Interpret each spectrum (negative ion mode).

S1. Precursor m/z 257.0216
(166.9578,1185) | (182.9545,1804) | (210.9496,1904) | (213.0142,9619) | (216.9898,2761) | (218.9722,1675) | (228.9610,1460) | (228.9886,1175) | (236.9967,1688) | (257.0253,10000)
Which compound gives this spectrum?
Reads as nickel adduct ion (NiC6H16N2O3Cl-). Retention 3.8 min.

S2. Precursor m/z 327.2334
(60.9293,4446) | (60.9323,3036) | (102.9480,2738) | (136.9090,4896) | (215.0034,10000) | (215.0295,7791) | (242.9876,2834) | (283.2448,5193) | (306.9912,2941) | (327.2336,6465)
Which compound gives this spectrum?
The ion is C22H31O2-. A better scan would help confirm this. Some main peaks are unassigned, so the spectrum may be mixed. Retention 4.2 min.

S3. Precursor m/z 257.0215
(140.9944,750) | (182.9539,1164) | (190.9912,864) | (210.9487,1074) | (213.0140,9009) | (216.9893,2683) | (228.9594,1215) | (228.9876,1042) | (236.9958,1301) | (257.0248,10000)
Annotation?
Reads as nickel adduct ion (NiC6H16N2O3Cl-). A better scan would help confirm this. Retention 4.5 min.

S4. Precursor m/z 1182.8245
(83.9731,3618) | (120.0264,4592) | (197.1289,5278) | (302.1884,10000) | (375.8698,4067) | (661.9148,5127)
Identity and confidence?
Tentative composition C62H108N11O11-. This ion alone may not settle the call. Some main peaks are unassigned, so the spectrum may be mixed. Retention 4.5 min.

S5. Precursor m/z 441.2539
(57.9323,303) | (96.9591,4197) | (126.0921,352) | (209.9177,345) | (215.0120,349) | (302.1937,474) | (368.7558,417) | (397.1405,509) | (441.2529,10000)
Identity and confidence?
The ion is C20H41O8S-. A better scan would help confirm this. Retention 4.6 min.

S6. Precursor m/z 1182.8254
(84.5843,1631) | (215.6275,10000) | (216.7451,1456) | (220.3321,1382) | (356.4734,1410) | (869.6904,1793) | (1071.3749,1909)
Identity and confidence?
Tentative composition C62H108N11O11-. This ion alone may not settle the call. Some main peaks are unassigned, so the spectrum may be mixed. Retention 4.7 min.

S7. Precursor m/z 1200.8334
(131.1698,2673) | (164.1563,2729) | (277.9207,3279) | (302.1906,10000) | (430.7740,2856) | (517.8002,3086) | (705.7040,3962) | (707.7881,3303) [C46H99N4-] | (714.6918,3162) [C46H88N3O2-]
What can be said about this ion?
Likely formula C62H111N11O12 ([M-H]-, ion C62H110N11O12-). Retention 4.2 min.

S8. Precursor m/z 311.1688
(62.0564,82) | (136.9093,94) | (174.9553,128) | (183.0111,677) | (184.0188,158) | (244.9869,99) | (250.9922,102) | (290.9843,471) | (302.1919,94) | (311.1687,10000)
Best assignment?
Likely formula C17H28O3S ([M-H]-, ion C17H27O3S-). Retention 4.3 min.

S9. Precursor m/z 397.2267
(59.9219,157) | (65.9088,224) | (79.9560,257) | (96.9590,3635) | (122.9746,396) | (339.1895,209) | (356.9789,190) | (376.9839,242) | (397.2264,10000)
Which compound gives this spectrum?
The ion is C18H37O7S-. A better scan would help confirm this. Retention 4.7 min.

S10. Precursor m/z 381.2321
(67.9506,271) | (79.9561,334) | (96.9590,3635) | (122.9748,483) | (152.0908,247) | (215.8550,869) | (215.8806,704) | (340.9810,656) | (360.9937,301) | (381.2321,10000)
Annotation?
Likely formula C18H38O6S ([M-H]-, ion C18H37O6S-). Retention 4.6 min.

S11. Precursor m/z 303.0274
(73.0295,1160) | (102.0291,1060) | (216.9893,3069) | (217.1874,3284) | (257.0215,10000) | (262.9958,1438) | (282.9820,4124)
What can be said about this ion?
Mass differences fit CH2O2 to 257.0215. By mass alone: 73.0295 C3H5O2-. Retention 4.2 min.

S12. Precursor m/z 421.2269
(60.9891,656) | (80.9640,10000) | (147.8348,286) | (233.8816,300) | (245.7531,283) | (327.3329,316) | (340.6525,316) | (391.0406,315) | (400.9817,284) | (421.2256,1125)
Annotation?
[M-H]- of C20H38O7S; best candidate, uncertain: Docusate, CCCCC(CC)COC(=O)CC(C(=O)OCC(CC)CCCC)S(=O)(=O)O. Retention 4.6 min.

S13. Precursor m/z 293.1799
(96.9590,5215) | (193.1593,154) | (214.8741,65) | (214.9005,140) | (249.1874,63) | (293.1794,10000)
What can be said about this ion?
The ion is C14H29O4S-. A better scan would help confirm this. Retention 4.7 min.

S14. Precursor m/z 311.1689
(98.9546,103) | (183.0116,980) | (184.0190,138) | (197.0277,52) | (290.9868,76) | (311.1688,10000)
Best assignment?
The ion is C17H27O3S-. Retention 4.7 min.

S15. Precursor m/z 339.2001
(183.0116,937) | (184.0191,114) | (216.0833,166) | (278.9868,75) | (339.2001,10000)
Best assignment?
Tentative composition C19H31O3S-. Retention 4.7 min.

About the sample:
Source: Mus musculus
Mass spectrometer: Thermo Q Exactive HF-X Orbitrap
Genotype: wild type
Material: liver
Method: reversed phase C18 lipidomics, positive/negative switching
Extract: water/methanol/MTBE liquid-liquid partition
Strain: C57BL/6J
This injection: experimental factor(s): p53 +/+
Study: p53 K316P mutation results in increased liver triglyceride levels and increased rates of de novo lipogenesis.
